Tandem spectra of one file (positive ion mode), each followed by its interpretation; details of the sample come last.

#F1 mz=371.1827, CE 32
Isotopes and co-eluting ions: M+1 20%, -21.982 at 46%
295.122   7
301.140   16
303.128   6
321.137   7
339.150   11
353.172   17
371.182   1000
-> Ion C20H28NaO5+, likely [M+Na]+ of C20H28O5; structure open. RT = 10.0 min

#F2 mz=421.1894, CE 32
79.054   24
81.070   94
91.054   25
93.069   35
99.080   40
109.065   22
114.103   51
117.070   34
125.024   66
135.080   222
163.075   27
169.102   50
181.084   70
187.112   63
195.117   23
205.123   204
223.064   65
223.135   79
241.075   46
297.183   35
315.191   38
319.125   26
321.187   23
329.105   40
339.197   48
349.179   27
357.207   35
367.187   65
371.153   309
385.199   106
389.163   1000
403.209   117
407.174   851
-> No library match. Formula: undetermined. Losses from the precursor: CH4O to 389.163. Fragments with one fitting formula: 169.102 C13H13+, 135.080 C9H11O+, 125.024 C6H5O3+, 114.103 C5H12N3+, 81.070 C6H9+. The spectrum may be mixed. RT = 10.1 min

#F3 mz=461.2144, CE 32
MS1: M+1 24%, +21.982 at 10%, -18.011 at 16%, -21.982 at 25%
157.062   23
244.108   42
245.114   23
271.131   90 C15H20NaO3+
357.204   330 C20H30NaO4+
371.220   42 C21H32NaO4+ (C2H2O4 lost)
399.214   1000 C22H32NaO5+ (CH2O3 lost)
411.166   24
443.204   158 C23H32NaO7+ (H2O lost)
-> Ion C23H34NaO8+, likely [M+Na]+ of C23H34O8; structure open. RT = 10.0 min

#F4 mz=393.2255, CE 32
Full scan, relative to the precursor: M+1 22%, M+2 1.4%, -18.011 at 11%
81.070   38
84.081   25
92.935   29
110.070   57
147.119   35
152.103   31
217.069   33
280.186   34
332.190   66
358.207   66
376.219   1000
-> The ion is C20H34NaO6+. This scan alone may not settle the call. RT = 10.1 min

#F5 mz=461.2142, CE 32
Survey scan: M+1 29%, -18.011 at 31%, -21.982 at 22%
84.079   28
157.060   22
244.107   42
271.130   92 C15H20NaO3+
355.178   36
357.203   324 C20H30NaO4+
371.223   39
373.163   37
399.214   1000 C22H32NaO5+ (CH2O3 lost)
399.327   31
399.386   31
443.203   376
-> Ion C23H34NaO8+, likely [M+Na]+ of C23H34O8; structure open. RT = 10.1 min

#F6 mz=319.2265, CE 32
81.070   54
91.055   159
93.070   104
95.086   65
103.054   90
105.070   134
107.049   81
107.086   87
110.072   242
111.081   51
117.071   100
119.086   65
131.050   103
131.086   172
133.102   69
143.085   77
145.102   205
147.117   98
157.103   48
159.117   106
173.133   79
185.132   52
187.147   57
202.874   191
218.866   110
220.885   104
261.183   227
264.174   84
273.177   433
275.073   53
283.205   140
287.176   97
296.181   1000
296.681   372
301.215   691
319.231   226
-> Tentative composition C20H31O3+. The spectrum may be mixed. RT = 10.1 min

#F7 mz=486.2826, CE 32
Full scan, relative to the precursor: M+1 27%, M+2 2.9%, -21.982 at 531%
54.028   21
81.070   29
84.081   52 C5H10N+
86.096   25
110.072   58
139.073   103 C6H12NaO2+
241.119   60
300.195   28
312.194   39
326.209   291 C19H29NNaO2+
339.193   68 C20H28NaO3+
357.204   335 C20H30NaO4+
370.199   131 C20H29NNaO4+
424.282   352 C25H39NNaO3+ (CH2O3 lost)
442.293   1000 C25H41NNaO4+ (CO2 lost)
443.298   36
454.285   26
463.818   29
468.277   60
476.794   27
477.297   20
486.285   800 C26H41NNaO6+ (precursor)
-> Ion C26H41NNaO6+, likely [M+Na]+ of C26H41NO6; structure open. RT = 10.0 min

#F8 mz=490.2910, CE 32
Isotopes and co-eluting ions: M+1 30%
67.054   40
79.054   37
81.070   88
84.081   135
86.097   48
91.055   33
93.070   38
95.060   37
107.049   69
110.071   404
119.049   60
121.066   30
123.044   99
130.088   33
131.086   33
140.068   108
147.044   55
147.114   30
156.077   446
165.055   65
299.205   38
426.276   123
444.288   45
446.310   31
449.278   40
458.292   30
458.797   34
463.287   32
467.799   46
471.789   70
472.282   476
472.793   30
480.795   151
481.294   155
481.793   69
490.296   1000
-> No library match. Formula candidates: C26H40N3O6+, score 0.84. The first would be C26H39N3O6 as [M+H]+. Under C26H40N3O6+: main product ions: 472.282 C26H38N3O5+, 426.276 C25H36N3O3+, 165.055 C9H9O3+, 156.077 C6H10N3O2+, 147.114 C6H15N2O2+, 147.044 C9H7O2+, 131.086 C10H11+, 123.044 C7H7O2+, 121.066 C8H9O+, 119.049 C8H7O+, 110.071 C5H8N3+, 107.049 C7H7O+, 95.060 C5H7N2+, 93.070 C7H9+, 91.055 C7H7+, 86.097 C5H12N+, 84.081 C5H10N+, 81.070 C6H9+, 79.054 C6H7+, 67.054 C5H7+. Losses from the precursor: CH2O2 + H2O to 426.276. RT = 10.1 min

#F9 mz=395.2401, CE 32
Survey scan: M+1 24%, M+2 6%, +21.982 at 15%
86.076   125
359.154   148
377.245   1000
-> Tentative composition C20H36NaO6+. This scan alone may not settle the call. RT = 10.1 min

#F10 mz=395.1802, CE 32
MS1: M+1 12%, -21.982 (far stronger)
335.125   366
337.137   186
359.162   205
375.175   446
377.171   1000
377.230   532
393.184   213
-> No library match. Formula: undetermined. Losses from the precursor: H2O to 377.171, HF to 375.175. RT = 10.1 min

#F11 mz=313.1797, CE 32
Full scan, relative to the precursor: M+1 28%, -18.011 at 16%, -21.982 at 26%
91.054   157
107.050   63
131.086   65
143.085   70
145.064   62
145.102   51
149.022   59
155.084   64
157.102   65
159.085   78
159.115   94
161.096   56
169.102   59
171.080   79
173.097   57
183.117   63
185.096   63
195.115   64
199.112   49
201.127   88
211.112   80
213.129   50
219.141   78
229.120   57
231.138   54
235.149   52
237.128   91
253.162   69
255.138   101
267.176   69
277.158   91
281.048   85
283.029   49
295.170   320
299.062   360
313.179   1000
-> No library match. Formula: undetermined. Losses from the precursor: H2O to 295.170, 2 H2O to 277.158. Fragments with one fitting formula: 169.102 C13H13+, 157.102 C12H13+, 145.102 C11H13+, 143.085 C11H11+, 131.086 C10H11+, 107.050 C7H7O+, 91.054 C7H7+. RT = 10.0 min

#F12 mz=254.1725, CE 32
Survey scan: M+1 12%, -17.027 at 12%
84.961   35
105.117   26
222.147   1000 C11H21NNaO2+ (CH4O lost)
236.155   42
240.936   57
254.174   467 C12H25NNaO3+ (precursor)
-> Tentative composition C12H25NNaO3+. This scan alone may not settle the call. RT = 10.1 min

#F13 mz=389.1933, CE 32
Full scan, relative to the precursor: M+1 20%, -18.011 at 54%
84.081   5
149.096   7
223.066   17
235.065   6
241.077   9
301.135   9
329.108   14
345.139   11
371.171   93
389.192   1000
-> Tentative composition C20H30NaO6+. This ion alone may not settle the call. RT = 10.0 min

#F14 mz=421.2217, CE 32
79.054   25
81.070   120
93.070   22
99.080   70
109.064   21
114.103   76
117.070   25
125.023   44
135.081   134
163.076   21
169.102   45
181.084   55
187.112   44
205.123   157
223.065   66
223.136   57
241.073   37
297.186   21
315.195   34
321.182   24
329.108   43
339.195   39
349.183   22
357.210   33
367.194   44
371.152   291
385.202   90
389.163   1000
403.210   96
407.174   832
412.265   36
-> Tentative composition C23H33O7+. This ion alone may not settle the call. Some main peaks are unassigned, so the spectrum may be mixed. The spectrum may be mixed. RT = 10.1 min

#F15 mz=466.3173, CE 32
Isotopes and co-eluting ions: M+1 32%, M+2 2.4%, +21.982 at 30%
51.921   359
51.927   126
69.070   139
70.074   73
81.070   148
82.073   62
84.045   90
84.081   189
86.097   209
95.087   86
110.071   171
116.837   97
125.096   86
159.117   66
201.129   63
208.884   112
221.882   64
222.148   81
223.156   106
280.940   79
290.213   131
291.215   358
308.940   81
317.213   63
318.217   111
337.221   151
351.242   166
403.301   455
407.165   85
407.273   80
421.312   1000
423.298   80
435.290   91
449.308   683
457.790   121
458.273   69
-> Tentative composition C26H44NO6+. This scan alone may not settle the call. Some main peaks are unassigned, so the spectrum may be mixed. RT = 10.0 min

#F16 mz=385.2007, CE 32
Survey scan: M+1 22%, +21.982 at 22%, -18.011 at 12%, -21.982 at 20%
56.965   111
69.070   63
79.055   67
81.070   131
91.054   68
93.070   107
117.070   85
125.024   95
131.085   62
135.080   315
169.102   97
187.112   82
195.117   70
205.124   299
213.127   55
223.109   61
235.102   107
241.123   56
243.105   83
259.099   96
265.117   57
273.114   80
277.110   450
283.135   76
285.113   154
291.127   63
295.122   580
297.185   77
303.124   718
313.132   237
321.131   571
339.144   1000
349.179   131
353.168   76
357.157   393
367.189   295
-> The ion is C23H29O5+. This scan alone may not settle the call. RT = 10.1 min

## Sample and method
Organism or sample type: Homo sapiens
Acquired on: Thermo Q Exactive HF-X Orbitrap
Material: seminal plasma
Clinical group: low semen quality
Birth outcome: Not-live birth
Sample metadata: chromatography: Reversed phase; Acquity UPLC HSS T3 C18 (100 x 2.1mm, 1.8um); seminal quality: LSQ
Dataset: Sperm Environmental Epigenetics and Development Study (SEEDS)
